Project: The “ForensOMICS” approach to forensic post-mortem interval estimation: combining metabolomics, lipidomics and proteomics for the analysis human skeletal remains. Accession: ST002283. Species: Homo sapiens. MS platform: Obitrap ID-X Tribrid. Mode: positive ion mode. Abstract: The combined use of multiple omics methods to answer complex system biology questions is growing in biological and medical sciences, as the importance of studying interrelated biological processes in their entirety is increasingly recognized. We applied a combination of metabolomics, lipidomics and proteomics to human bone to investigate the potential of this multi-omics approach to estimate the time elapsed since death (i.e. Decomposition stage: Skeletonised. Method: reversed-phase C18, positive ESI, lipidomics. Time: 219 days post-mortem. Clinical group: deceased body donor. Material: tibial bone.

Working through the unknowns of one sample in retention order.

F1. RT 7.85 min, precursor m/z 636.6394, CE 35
87.044 (4), 89.059 (16), 133.085 (10), 177.112 (3), 308.293 (4), 310.310 (34, C20H40NO+), 327.336 (24, C20H43N2O+), 336.325 (27, C22H42NO+), 353.352 (23, C22H45N2O+), 591.581 (100, C38H75N2O2+ loss of C2H7N)
Result: Tentative composition C40H82N3O2+. (p = 0.61) The spectrum may be mixed.
Candidates for C40H81N3O2 [M+H]+, with the chance of each: N-[2-[2-(octadecanoylamino)ethylamino]ethyl]octadecanamide, CCCCCCCCCCCCCCCCCC(=O)NCCNCCNC(=O)CCCCCCCCCCCCCCCCC (0.26); none of these (0.74)

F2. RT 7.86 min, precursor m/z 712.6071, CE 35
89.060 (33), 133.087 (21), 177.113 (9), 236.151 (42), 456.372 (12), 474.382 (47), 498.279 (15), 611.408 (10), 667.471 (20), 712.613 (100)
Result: Low-mass fragments fit 89.060 C4H9O2+. No formula scored well. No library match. The spectrum may be mixed.

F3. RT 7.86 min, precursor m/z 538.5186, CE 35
89.060 (11), 133.086 (7), 196.206 (8, C13H26N+), 208.206 (100, C14H26N+), 226.216 (11, C14H28NO+), 264.268 (69, C18H34N+), 282.279 (17, C18H36NO+), 490.498 (4, C33H64NO+ loss of CH4O2), 502.497 (10, C34H64NO+ loss of 2 H2O), 520.508 (40, C34H66NO2+ loss of H2O)
Result: A weak lead: Cer 34:1;O2, C34H67NO3, [M+H]+. (p = 0.52) The spectrum may be mixed.

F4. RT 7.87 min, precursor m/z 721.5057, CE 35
184.065 (33), 184.074 (100, C12H10NO+), 356.197 (23, C18H31NO4P+), 464.814 (23), 627.912 (24)
Result: Tentative composition C44H70N2O4P+. This ion alone may not settle the call. (p = 0.84)

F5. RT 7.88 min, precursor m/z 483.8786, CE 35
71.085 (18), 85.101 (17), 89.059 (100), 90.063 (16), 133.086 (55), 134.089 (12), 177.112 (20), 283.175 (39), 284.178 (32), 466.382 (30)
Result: Low-mass fragments fit 89.059 C4H9O2+, 85.101 C6H13+, 71.085 C5H11+. No formula scored well. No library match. The spectrum may be mixed.

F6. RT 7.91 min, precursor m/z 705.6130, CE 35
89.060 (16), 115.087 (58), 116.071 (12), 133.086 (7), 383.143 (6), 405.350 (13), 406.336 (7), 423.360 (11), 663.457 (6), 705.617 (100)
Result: Low-mass fragments fit 116.071 C5H10NO2+. No formula scored well. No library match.

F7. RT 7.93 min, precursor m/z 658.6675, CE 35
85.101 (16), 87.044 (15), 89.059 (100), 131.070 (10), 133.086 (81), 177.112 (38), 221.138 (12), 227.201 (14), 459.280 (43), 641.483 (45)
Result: Low-mass fragments fit 131.070 C6H11O3+, 89.059 C4H9O2+, 87.044 C4H7O2+, 85.101 C6H13+. No formula scored well. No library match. The spectrum may be mixed.

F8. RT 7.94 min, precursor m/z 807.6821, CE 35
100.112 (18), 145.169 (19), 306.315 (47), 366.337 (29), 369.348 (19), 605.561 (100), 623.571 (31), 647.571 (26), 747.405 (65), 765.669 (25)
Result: Precursor loses C2H2O to 765.669. Low-mass fragments fit 145.169 C8H21N2+, 100.112 C6H14N+. No formula scored well. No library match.

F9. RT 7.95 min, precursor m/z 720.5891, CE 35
86.096 (6, C5H12N+), 125.000 (4, C2H6O4P+), 184.074 (100, C12H10NO+), 228.075 (3), 315.730 (3), 654.647 (4), 664.387 (3), 679.831 (3), 720.596 (26, precursor)
Result: Likely formula C40H82NO7P ([M+H]+, ion C40H83NO7P+). Class: Glycerophospholipids. (p = 0.81)

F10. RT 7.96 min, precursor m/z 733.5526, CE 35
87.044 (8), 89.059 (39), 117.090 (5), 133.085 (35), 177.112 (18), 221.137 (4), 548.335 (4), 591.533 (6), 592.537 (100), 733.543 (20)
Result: Low-mass fragments fit 89.059 C4H9O2+, 87.044 C4H7O2+. No formula scored well. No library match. The spectrum may be mixed.

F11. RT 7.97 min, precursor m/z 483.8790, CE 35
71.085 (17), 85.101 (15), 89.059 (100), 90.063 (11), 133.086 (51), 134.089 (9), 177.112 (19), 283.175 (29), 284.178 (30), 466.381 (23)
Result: Low-mass fragments fit 89.059 C4H9O2+, 85.101 C6H13+, 71.085 C5H11+. No formula scored well. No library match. The spectrum may be mixed.

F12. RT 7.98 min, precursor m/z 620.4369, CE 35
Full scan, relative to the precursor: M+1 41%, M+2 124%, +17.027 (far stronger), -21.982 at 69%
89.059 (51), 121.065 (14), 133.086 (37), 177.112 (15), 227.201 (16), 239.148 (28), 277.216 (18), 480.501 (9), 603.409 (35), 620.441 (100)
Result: Precursor loses NH3 to 603.409. Low-mass fragments fit 121.065 C8H9O+, 89.059 C4H9O2+. No formula scored well. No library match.

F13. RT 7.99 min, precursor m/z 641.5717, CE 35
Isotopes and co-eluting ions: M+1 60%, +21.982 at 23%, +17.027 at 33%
83.049 (62, C5H7O+), 85.065 (25, C5H9O+), 89.059 (30), 95.049 (21, C6H7O+), 111.117 (6, C8H15+), 113.059 (100, C6H9O2+), 133.085 (14), 173.080 (50, C8H13O4+), 332.677 (6), 401.012 (6)
Result: Tentative composition C39H77O6+. (p = 0.61)

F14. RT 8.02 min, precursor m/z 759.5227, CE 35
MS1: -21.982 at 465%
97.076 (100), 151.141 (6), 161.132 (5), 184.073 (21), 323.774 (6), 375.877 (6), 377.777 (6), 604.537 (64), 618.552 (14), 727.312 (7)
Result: Low-mass fragments fit 161.132 C12H17+, 97.076 C5H9N2+. No formula scored well. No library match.

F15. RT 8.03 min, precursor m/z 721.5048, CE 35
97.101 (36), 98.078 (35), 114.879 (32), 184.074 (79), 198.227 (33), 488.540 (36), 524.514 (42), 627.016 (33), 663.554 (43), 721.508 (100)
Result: Tentative composition C44H70N2O4P+. This ion alone may not settle the call.

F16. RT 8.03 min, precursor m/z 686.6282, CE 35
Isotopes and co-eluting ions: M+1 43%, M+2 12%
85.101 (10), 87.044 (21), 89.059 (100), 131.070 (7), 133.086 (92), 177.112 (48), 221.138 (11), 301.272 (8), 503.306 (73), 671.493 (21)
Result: Low-mass fragments fit 131.070 C6H11O3+, 89.059 C4H9O2+, 87.044 C4H7O2+, 85.101 C6H13+. No formula scored well. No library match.

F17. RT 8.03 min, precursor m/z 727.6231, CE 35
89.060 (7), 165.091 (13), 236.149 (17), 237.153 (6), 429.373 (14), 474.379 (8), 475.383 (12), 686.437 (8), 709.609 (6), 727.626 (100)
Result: Tentative composition C43H84NO7+. What was isolated is the M+1 isotope of that ion. The spectrum may be mixed.

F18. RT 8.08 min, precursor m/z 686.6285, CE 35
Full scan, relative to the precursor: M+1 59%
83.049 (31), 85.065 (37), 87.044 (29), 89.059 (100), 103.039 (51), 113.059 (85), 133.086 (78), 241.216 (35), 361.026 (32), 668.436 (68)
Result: Low-mass fragments fit 113.059 C6H9O2+, 103.039 C4H7O3+, 89.059 C4H9O2+, 87.044 C4H7O2+, 85.065 C5H9O+, 83.049 C5H7O+. No formula scored well. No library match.

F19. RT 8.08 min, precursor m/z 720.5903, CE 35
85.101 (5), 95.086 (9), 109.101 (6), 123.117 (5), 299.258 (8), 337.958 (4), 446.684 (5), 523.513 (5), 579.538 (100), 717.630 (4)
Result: The ion is C40H83NO7P+. A better scan would help confirm this.

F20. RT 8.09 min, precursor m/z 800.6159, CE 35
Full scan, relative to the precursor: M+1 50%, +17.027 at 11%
86.096 (6, C5H12N+), 125.000 (6, C2H6O4P+), 184.073 (100, C5H15NO4P+), 339.289 (18, C21H39O3+), 603.534 (10, C39H71O4+), 800.614 (24, precursor)
Result: Tentative composition C45H87NO8P+. (p = 0.79)

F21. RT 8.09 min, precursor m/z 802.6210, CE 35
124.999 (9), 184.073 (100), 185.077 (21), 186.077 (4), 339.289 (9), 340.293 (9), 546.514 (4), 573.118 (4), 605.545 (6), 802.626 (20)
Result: Tentative composition C45H87NO8P+.

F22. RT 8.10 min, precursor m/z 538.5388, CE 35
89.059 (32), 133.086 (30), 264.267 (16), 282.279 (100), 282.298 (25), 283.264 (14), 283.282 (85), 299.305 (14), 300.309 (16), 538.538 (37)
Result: [M+H]+ of C34H68N2O2; a weak lead is N-[2-(hexadecanoylamino)ethyl]hexadecanamide, CCCCCCCCCCCCCCCC(=O)NCCNC(=O)CCCCCCCCCCCCCCC or something close to it. What was isolated is the M+1 isotope of that ion. (p = 0.62)

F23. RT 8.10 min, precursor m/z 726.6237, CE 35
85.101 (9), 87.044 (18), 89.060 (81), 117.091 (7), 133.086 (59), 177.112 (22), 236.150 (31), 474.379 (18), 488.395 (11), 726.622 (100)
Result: Low-mass fragments fit 117.091 C6H13O2+, 89.060 C4H9O2+, 87.044 C4H7O2+, 85.101 C6H13+. No formula scored well. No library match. The spectrum may be mixed.

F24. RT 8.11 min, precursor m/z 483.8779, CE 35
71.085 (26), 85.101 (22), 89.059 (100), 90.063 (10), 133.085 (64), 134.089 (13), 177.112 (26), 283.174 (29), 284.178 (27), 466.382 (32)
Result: Low-mass fragments fit 89.059 C4H9O2+, 85.101 C6H13+, 71.085 C5H11+. No formula scored well. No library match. The spectrum may be mixed.

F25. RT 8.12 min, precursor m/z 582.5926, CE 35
87.044 (4), 89.059 (9), 133.086 (8), 177.112 (4), 281.294 (23, C18H37N2+), 282.279 (100, C18H36NO+), 283.262 (6, C18H35O2+), 299.305 (16, C18H39N2O+), 537.535 (50, C34H69N2O2+ loss of C2H7N), 582.596 (12, precursor)
Result: Tentative composition C36H76N3O2+. (p = 0.58) The spectrum may be mixed.
Candidates for C36H72N2O2 [M+NH4]+, with the chance of each: N-[2-(hexadecanoylamino)ethyl]octadecanamide, CCCCCCCCCCCCCCCCCC(=O)NCCNC(=O)CCCCCCCCCCCCCCC (0.16); none of these (0.84)

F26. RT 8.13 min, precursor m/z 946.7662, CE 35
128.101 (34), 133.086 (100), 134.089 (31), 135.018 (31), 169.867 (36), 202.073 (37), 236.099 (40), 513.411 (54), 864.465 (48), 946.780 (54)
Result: Tentative composition C57H104NO9+. A better scan would help confirm this. Much of the strong signal is not assigned to this ion.

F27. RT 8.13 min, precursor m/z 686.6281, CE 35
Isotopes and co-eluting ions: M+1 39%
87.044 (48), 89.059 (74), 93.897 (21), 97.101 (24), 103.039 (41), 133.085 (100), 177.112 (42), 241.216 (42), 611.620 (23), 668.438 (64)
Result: Low-mass fragments fit 103.039 C4H7O3+, 97.101 C7H13+, 89.059 C4H9O2+, 87.044 C4H7O2+. No formula scored well. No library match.

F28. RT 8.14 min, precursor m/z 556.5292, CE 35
85.101 (11, C6H13+), 87.044 (8, C4H7O2+), 89.059 (100), 133.085 (88), 177.112 (28), 221.138 (5), 283.174 (6), 327.201 (9), 371.227 (82), 539.414 (25)
Result: Tentative composition C34H70NO4+. (p = 0.66) The spectrum may be mixed.

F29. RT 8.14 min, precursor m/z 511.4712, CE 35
71.085 (81, C5H11+), 73.924 (39), 85.101 (44, C6H13+), 89.059 (82), 97.101 (45, C7H13+), 133.085 (100), 164.880 (40), 265.252 (51, C18H33O+), 448.906 (45)
Result: Tentative composition C32H63O4+. (p = 0.87) The spectrum may be mixed.

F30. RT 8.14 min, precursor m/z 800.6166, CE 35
86.096 (6, C5H12N+), 89.059 (7), 124.999 (6, C2H6O4P+), 133.086 (5), 184.073 (100, C5H15NO4P+), 339.290 (20, C21H39O3+), 603.535 (9, C39H71O4+), 800.617 (25, precursor)
Result: Tentative composition C45H87NO8P+. The spectrum may be mixed.
